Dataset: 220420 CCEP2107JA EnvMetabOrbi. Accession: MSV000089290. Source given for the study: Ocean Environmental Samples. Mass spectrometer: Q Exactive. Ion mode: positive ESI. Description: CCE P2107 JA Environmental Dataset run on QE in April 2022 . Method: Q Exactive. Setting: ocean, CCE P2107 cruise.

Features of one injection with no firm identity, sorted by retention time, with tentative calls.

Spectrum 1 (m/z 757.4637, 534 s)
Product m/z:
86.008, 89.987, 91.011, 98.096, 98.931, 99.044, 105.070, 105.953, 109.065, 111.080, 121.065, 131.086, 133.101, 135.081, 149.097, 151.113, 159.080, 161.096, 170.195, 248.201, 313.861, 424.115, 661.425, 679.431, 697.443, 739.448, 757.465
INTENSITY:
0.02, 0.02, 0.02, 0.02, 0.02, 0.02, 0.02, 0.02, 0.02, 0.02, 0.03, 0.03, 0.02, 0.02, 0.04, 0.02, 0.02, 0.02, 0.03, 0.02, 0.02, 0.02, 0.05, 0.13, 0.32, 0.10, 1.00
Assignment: Fragment formulas: 697.443 C40H61N2O8+, 679.431 C40H59N2O7+, 149.097 C10H13O+, 121.065 C8H9O+. Ion formula probably C42H65N2O10+.
Possible structures for C42H64N2O10 [M+H]+ (probability): CNCCNCC1(O)C2OC(=O)C=C2C2C(CC3(O)C2(C)CCC2C3(O)CC3CC(C(C)C4CCCC4)CCC4C(O)CCC2(C=O)C34OC(C)=O)C1O (in silico), p=0.05 | CNCCNCC1(O)C2OC(=O)C=C2C2C(CC3(OC(C)=O)C2(C)CCC2C3(O)CC3CC(C(C)C4CCCC4)CCC4C(O)CCC2(C=O)C34O)C1O (in silico), p=0.03 | CNCCNCC1(O)C2OC(=O)C=C2C2C(CC3(O)C2(C)CCC2C3(O)CC3CC(C(C)C4CCCC4)CCC4C(OC(C)=O)CCC2(C=O)C34O)C1O (in silico), p=0.03 | none of these, p=0.89

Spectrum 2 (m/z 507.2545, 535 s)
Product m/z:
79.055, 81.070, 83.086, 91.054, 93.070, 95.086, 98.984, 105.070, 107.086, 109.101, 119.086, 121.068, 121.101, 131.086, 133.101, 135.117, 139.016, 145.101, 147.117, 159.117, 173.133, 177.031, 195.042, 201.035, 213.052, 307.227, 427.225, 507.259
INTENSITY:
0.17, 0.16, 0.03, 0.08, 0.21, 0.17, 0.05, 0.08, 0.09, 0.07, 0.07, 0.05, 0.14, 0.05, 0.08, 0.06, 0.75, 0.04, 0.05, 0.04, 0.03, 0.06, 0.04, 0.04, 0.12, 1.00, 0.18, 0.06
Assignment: Small ions: 121.101 C9H13+, 107.086 C8H11+, 105.070 C8H9+, 95.086 C7H11+, 93.070 C7H9+, 91.054 C7H7+, 81.070 C6H9+, 79.055 C6H7+.

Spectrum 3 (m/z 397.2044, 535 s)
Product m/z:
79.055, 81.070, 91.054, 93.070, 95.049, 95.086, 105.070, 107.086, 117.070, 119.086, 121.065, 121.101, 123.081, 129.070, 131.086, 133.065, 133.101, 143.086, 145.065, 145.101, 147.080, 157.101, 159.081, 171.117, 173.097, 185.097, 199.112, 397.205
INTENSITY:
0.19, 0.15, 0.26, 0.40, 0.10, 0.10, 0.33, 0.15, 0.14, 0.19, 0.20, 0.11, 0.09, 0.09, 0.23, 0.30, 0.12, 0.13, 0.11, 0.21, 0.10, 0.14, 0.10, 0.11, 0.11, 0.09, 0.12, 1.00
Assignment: Formula candidates: C21H33O5S+ (score 0.76, explains 100%); C24H30ClN2O+ (score 0.18, explains 100%). Assuming C21H33O5S+: fragment formulas: 105.070 C8H9+, 93.070 C7H9+.

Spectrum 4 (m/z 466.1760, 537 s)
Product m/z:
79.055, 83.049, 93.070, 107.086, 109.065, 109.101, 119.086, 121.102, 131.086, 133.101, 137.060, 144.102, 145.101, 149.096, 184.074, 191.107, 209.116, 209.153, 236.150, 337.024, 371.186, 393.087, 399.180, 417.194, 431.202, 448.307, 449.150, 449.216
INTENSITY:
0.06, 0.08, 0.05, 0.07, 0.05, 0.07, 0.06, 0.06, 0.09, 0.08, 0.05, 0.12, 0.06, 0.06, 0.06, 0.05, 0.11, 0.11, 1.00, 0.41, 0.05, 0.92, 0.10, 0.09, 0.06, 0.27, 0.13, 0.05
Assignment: Ion formula probably C20H28N5O6S+.

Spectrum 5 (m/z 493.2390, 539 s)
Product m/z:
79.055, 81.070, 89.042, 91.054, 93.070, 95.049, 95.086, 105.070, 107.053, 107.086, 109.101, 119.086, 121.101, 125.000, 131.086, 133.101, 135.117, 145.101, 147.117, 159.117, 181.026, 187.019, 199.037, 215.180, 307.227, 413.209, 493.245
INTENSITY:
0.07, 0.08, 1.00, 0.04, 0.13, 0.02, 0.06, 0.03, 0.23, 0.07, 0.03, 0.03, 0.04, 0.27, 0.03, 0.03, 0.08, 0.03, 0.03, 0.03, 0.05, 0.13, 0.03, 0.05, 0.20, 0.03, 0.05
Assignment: Small ions: 135.117 C10H15+, 107.086 C8H11+, 95.086 C7H11+, 93.070 C7H9+, 81.070 C6H9+, 79.055 C6H7+.

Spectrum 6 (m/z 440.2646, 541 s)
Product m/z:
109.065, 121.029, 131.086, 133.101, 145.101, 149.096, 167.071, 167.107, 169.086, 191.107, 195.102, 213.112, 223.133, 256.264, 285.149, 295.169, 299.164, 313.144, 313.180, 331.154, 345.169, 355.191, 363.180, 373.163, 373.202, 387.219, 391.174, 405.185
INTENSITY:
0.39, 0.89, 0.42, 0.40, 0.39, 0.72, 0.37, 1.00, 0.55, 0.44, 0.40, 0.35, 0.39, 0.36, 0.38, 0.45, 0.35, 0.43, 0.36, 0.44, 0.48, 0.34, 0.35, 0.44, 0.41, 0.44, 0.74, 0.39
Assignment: Ion formula probably C23H38NO7+.

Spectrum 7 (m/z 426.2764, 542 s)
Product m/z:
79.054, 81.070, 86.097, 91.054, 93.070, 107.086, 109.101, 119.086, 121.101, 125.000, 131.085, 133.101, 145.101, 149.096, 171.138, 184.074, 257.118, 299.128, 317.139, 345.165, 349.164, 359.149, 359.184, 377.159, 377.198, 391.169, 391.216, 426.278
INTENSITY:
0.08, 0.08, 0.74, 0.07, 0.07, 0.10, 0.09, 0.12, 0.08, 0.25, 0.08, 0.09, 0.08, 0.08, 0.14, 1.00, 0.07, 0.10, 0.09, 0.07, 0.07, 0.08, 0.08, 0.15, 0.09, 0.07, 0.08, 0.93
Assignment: Small ions: 171.138 C10H19O2+, 145.101 C11H13+, 133.101 C10H13+, 119.086 C9H11+, 109.101 C8H13+, 107.086 C8H11+, 86.097 C5H12N+, 81.070 C6H9+.

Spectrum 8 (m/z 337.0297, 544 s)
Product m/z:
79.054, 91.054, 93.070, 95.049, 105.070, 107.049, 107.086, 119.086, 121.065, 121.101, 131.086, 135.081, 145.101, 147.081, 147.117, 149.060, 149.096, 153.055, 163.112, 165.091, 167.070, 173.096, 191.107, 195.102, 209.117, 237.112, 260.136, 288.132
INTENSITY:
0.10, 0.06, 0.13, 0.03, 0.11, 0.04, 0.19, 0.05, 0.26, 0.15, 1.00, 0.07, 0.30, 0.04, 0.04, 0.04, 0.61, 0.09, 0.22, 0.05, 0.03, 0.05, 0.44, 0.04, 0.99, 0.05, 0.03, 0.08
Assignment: Small ions: 135.081 C9H11O+, 131.086 C10H11+, 121.101 C9H13+, 121.065 C8H9O+, 107.086 C8H11+, 105.070 C8H9+, 93.070 C7H9+, 79.054 C6H7+.

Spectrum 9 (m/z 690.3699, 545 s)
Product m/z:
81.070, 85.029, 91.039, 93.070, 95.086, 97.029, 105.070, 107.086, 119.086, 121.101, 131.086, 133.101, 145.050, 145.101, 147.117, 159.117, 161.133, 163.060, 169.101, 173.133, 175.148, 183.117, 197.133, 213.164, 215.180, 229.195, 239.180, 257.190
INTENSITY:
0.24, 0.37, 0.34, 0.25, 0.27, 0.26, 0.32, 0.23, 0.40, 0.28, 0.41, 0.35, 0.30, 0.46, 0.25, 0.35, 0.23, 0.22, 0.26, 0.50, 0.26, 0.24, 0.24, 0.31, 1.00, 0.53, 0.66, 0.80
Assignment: Ion formula probably C33H56NO14+.

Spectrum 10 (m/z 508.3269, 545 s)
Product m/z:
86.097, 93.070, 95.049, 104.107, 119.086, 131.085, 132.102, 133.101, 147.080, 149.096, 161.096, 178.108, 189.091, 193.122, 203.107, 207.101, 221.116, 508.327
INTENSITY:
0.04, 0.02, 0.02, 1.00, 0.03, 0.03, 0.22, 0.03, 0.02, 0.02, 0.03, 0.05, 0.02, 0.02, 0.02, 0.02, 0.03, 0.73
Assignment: [M+H]+ of C28H45NO7; a weak lead is CCC=CCC=CCC=CCC=CCC=CCC(=O)OCC(O)COC(OCC[N+](C)(C)C)C(=O)[O-] or something close to it.
Possible structures for C28H45NO7 [M+H]+ (probability): CCC=CCC=CCC=CCC=CCC=CCC(=O)OCC(O)COC(OCC[N+](C)(C)C)C(=O)[O-], p=0.68 | none of these, p=0.32

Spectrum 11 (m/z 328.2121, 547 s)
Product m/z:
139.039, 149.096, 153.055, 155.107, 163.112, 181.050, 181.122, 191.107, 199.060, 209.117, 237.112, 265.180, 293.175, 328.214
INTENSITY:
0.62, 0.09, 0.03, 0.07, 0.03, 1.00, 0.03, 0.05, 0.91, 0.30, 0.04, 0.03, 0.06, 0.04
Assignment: Likely formula C17H26O5 ([M+NH4]+, ion C17H30NO5+).

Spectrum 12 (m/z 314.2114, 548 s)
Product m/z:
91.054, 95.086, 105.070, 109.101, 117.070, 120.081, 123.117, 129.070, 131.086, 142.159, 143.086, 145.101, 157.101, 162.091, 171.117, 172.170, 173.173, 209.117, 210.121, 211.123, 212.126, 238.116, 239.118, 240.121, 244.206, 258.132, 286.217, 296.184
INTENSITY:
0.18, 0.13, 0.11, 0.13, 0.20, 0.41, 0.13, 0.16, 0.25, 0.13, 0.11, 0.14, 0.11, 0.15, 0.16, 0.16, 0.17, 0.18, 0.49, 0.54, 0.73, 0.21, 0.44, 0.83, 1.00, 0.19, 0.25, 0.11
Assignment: Ion formula probably C20H28NO2+. This scan alone may not settle the call.

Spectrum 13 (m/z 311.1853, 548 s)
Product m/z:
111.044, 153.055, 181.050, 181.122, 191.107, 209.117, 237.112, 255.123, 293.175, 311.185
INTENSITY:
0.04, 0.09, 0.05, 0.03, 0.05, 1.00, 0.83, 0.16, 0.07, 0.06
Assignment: Likely formula C17H26O5 ([M+H]+, ion C17H27O5+).

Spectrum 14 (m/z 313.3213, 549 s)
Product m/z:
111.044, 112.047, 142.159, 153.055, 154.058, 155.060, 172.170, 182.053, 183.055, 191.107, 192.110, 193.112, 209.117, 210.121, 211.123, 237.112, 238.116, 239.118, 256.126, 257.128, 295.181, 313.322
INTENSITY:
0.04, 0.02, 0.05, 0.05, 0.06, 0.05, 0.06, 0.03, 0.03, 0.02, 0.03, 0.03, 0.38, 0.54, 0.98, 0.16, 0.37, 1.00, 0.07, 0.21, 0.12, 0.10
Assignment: The ion is C19H41N2O+. This scan alone may not settle the call. Some main peaks are unassigned, so the spectrum may be mixed.

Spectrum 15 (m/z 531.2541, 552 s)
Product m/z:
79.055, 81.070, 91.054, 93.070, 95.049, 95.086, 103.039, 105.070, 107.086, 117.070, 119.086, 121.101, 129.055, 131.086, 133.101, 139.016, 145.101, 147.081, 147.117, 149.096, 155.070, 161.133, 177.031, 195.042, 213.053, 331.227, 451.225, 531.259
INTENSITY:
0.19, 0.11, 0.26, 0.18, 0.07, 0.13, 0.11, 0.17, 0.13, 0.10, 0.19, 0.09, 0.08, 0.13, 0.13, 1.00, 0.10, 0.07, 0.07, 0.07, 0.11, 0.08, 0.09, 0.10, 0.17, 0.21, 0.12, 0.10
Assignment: Formula candidates: C26H44O7PS+ (score 0.09, explains 100%). Small ions: 133.101 C10H13+, 131.086 C10H11+, 119.086 C9H11+, 105.070 C8H9+, 95.086 C7H11+, 93.070 C7H9+, 91.054 C7H7+, 79.055 C6H7+.
